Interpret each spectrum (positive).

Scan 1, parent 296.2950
INTENSE (above 50% of base peak): 296.2957 [C19H38NO+ precursor] | MODERATE (10-50%): 156.1380 [C9H18NO+ (C10H20 lost)] 170.1538 [C10H20NO+ (C9H18 lost)] 184.1698 [C11H22NO+ (C8H16 lost)] 198.1858 [C12H24NO+ (C7H14 lost)] 212.2009 [C13H26NO+ (C6H12 lost)] 226.2159 [C14H28NO+ (C5H10 lost)] | FAINT (below 10%): 149.1313 [C11H17+ (C8H21NO lost)] 153.1284 157.1438 158.1529 [C9H20NO+ (C10H18 lost)] 171.1571 177.1624 181.1568 184.2050 [C12H26N+ (C7H12O lost)] 185.1723 191.1815 192.1826 199.1861 209.1912 213.2062 240.2332 247.2391 254.2845 [C17H36N+ (C2H2O lost)] 256.2624 [C16H34NO+ (C3H4 lost)] 265.2523 [C18H33O+ (CH5N lost)] 267.9956
Identity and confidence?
Tentatively amylamine-C14:1, CCCCC=CCCCCCCCC(=O)NCCCCC or a related isomer (C19H37NO, [M+H]+). Confidence 0.68. It comes off at 4.0 min.

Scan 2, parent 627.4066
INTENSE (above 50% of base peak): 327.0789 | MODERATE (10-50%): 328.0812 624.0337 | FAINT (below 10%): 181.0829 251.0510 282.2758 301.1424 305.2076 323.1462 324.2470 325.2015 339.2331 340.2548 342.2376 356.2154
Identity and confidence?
Tentative composition C32H60NaO10+. A better scan would help confirm this. It comes off at 2.5 min.

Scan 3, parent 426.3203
INTENSE (above 50% of base peak): 355.2632 [C24H35O2+ (H9NO3 lost)] | MODERATE (10-50%): 145.1002 [C11H13+] 337.2579 356.2676 | FAINT (below 10%): 147.1146 159.1161 [C12H15+] 171.1169 [C13H15+] 175.1494 193.1202 199.1504 207.1342 213.1640 [C16H21+] 215.1725 217.0839 227.1432 [C16H19O+ (C8H25NO4 lost)] 245.1548 246.1552 247.1687 253.2013 259.1735 347.1445
Best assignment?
Tentatively cholic acid, CC(CCC(=O)O)C1CCC2C3C(O)CC4CC(O)CCC4(C)C3CC(O)C12C or a related isomer (C24H40O5, [M+NH4]+). Likely class: Steroids and steroid derivatives. Confidence 0.57. It comes off at 0.9 min.
Chance of each structure for C24H40O5 [M+NH4]+: cholic acid, CC(CCC(=O)O)C1CCC2C3C(O)CC4CC(O)CCC4(C)C3CC(O)C12C (0.16) | Muricholic acid, CC(CCC(=O)O)C1CCC2C3C(O)C(O)C4CC(O)CCC4(C)C3CCC12C (0.07) | not listed (0.77)

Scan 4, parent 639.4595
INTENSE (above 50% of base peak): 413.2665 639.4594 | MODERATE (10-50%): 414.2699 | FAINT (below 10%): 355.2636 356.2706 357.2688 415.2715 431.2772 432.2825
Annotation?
Likely CCCCC=CCCCCCCCC(=O)OC1CCC2(C)C(C1)CC(O)C1C2CC(O)C2(C)C(C(C)CCC(=O)O)CCC12 or a close isomer (C38H64O6, [M+Na]+). Likely class: Steroids and steroid derivatives. Another ion of the same compound would help confirm this. Confidence 0.74. It comes off at 5.3 min.

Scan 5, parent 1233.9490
INTENSE (above 50% of base peak): 355.2630 [C24H35O2+] | MODERATE (10-50%): 356.2665 373.2738 [C24H37O3+] | FAINT (below 10%): 337.2529 357.2696 374.2771 581.4565 582.4598
Annotation?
Likely CCCCC=CCCCCCCCC(=O)OC1CCC2(C)C(C1)CC(O)C1C2CC(O)C2(C)C(C(C)CCC(=O)O)CCC12 or a close isomer (C38H64O6, [2M+H]+). Likely class: Steroids and steroid derivatives. Another ion of the same compound would help confirm this. Confidence 0.74. It comes off at 5.3 min.

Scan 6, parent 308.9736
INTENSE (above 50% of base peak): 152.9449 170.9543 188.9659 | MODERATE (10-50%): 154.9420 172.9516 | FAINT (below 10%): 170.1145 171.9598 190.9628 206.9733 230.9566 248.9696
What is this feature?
Reads as inorganic or metal-containing ion. Confidence 0.80. It comes off at 0.6 min.

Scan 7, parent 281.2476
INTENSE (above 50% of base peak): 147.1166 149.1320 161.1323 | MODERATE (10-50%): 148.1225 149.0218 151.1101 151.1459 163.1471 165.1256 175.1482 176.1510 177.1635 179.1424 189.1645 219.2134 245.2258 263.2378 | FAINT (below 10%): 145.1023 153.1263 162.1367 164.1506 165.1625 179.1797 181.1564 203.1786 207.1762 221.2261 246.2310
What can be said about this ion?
Tentative composition C18H33O2+. A better scan would help confirm this. It comes off at 2.8 min.

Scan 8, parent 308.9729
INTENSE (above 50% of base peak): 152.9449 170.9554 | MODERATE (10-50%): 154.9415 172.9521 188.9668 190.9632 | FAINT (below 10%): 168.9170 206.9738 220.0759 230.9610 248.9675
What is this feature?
Reads as inorganic or metal-containing ion. Confidence 0.80. It comes off at 0.7 min.

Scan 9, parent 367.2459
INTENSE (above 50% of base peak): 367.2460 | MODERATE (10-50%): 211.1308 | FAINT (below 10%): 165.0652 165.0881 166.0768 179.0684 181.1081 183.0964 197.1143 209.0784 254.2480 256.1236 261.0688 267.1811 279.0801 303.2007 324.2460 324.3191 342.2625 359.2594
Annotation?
Tentative composition C19H36NaO5+. It comes off at 3.2 min.

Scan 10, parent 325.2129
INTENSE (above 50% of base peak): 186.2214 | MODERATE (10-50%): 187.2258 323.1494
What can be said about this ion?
Composition C20H30NaO2+; not identified further. Another ion of the same compound would help confirm this. Much of the strong signal is not assigned to this ion. It comes off at 3.8 min.

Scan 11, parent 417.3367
INTENSE (above 50% of base peak): 147.1153 161.1320 [C12H17+] 201.1640 [C15H21+] 357.2793 399.3257 [C27H43O2+ (H2O lost)] | MODERATE (10-50%): 145.1017 [C11H13+] 149.1322 [C11H17+] 159.1164 [C12H15+] 163.1110 [C11H15O+] 163.1477 [C12H19+] 175.1482 [C13H19+] 177.1277 [C12H17O+] 181.1226 [C11H17O2+] 187.1489 189.1630 [C14H21+] 193.1221 [C12H17O2+] 195.1375 [C12H19O2+] 215.1797 [C16H23+] 221.1549 229.1943 [C17H25+ (C10H20O3 lost)] 235.1696 [C15H23O2+ (C12H22O lost)] 243.2102 [C18H27+ (C9H18O3 lost)] 275.2009 [C18H27O2+ (C9H18O lost)] 289.2167 321.2591 341.1802 358.2821 400.3314
What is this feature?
Composition C27H45O3+; not identified further. Likely class: Steroids and steroid derivatives. Confidence 1.00. It comes off at 3.7 min.
Chance of each structure for C27H46O4 [M+H-H2O]+: CC(C)OC(=O)CCC(C)C1CCC2C3CC(O)C4CC(O)CCC4(C)C3CCC12C (in silico) (0.12) | CC(C)OC(=O)CCC(C)C1CCC2C3C(O)CC4CC(O)CCC4(C)C3CCC12C (0.12) | CC(C)OC1CC2CC(O)CCC2(C)C2CCC3(C)C(C(C)CCC(=O)O)CCC3C12 (0.06) | not listed (0.70)

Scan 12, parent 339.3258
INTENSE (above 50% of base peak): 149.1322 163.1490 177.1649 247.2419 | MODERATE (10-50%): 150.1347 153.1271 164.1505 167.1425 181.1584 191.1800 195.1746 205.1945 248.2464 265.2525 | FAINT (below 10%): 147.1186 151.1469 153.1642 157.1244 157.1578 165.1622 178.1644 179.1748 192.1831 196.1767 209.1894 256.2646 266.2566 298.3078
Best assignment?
Likely formula C22H42O2 ([M+H]+, ion C22H43O2+). It comes off at 5.4 min.

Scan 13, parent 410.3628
INTENSE (above 50% of base peak): 184.1692 [C11H22NO+] | MODERATE (10-50%): 149.1324 [C11H17+] 167.1425 [C11H19O+] 185.1737 202.1797 [C11H24NO2+] | FAINT (below 10%): 150.1360 153.1249 155.1048 168.1475 191.1805 209.1894 223.0912
Annotation?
Tentative composition C25H48NO3+. Likely class: Fatty Acyls. Confidence 0.77. It comes off at 5.5 min.

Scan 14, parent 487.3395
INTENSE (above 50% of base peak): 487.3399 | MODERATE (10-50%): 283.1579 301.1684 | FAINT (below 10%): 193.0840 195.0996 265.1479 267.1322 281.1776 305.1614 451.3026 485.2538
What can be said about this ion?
Tentative composition C28H48NaO5+. Another ion of the same compound would help confirm this. It comes off at 3.0 min.

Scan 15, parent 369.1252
INTENSE (above 50% of base peak): 369.1253 [C21H22O4P+ precursor] | MODERATE (10-50%): 165.0699 [C13H9+] 166.0770 [C13H10+•] 180.0921 [C14H12+•] 243.0564 261.0672 [C14H14O3P+ (C7H8O lost)] 279.0771 [C14H16O4P+ (C7H6 lost)] | FAINT (below 10%): 153.0695 [C12H9+] 167.0815 178.0742 179.0853 [C14H11+ (C7H11O4P lost)] 181.1000 [C14H13+ (C7H9O4P lost)] 189.0292 196.0878 199.1104 [C14H15O+ (C7H7O3P lost)] 215.0635 240.2343 256.1233 [C20H16+•] 257.1298 262.0706 265.0607 275.0881 350.3432 367.2448
Best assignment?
Likely formula C21H21O4P ([M+H]+, ion C21H22O4P+). Likely class: Organic phosphoric acids and derivatives. Confidence 0.98. It comes off at 3.6 min.
Chance of each structure for C21H21O4P [M+H]+: Tri-o-tolyl phosphate, Cc1ccccc1OP(=O)(Oc1ccccc1C)Oc1ccccc1C (0.21) | Tris(4-methylphenyl) phosphate, Cc1ccc(OP(=O)(Oc2ccc(C)cc2)Oc2ccc(C)cc2)cc1 (0.15) | Tri-m-Tolyl Phosphate, Cc1cccc(OP(=O)(Oc2cccc(C)c2)Oc2cccc(C)c2)c1 (0.11) | Cc1ccc(OP(=O)(Oc2cccc(C)c2)Oc2cccc(C)c2)cc1 (0.03) | not listed (0.50)

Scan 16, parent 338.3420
INTENSE (above 50% of base peak): 338.3419 [C22H44NO+ precursor] | MODERATE (10-50%): 149.1312 [C11H17+ (C11H27NO lost)] 163.1480 [C12H19+ (C10H25NO lost)] 303.3051 321.3151 [C22H41O+ (NH3 lost)] | FAINT (below 10%): 150.1354 153.1269 [C10H17O+ (C12H27N lost)] 156.1372 [C9H18NO+ (C13H26 lost)] 167.1424 [C11H19O+ (C11H25N lost)] 170.1543 [C10H20NO+ (C12H24 lost)] 177.1639 [C13H21+ (C9H23NO lost)] 181.1585 [C12H21O+ (C10H23N lost)] 184.1710 191.1795 195.1741 [C13H23O+ (C9H21N lost)] 198.1848 [C12H24NO+ (C10H20 lost)] 205.1935 212.2016 226.2164 [C14H28NO+ (C8H16 lost)] 233.2259 237.2211 [C16H29O+ (C6H15N lost)] 240.2324 [C15H30NO+ (C7H14 lost)] 247.2424 256.2632 [C16H34NO+ (C6H10 lost)] 268.2641 282.2788 [C18H36NO+ (C4H8 lost)] 296.3001 296.3299 [C20H42N+ (C2H2O lost)]
Best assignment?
A weak lead: FA 22:1 amide, C22H43NO, [M+H]+. Confidence 0.50. It comes off at 5.6 min.

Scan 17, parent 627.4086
INTENSE (above 50% of base peak): 325.1993 [C18H29O5+] | MODERATE (10-50%): 326.2019 327.0777 | FAINT (below 10%): 155.0672 197.0800 301.1442 323.1462 327.1990 328.0875 337.2062 339.2272 341.2502 624.0349
Identity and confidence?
Tentative composition C32H60NaO10+. Confidence 0.87. It comes off at 2.4 min.

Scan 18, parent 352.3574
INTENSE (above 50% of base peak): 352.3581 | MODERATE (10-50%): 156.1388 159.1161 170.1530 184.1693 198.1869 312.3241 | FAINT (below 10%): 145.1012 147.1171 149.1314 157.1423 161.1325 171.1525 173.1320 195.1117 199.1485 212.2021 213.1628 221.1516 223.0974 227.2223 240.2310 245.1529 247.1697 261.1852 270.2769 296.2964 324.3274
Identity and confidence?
Likely formula C23H45NO ([M+H]+, ion C23H46NO+). It comes off at 5.6 min.

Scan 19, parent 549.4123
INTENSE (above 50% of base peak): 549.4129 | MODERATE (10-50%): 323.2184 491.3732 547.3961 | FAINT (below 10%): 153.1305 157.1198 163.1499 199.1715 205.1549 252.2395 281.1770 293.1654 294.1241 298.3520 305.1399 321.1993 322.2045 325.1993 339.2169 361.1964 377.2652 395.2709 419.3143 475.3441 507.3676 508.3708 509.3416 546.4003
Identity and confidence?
Tentative composition C31H58NaO6+. It comes off at 5.6 min.

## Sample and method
MS platform: maXis
Method: LC-MS/MS, maXis Q-ToF, positive mode
Run type: standard
Material: synthetic acyl ester mixture with fatty acid C14:1
Title: Synthetic mixtures of acyl esters
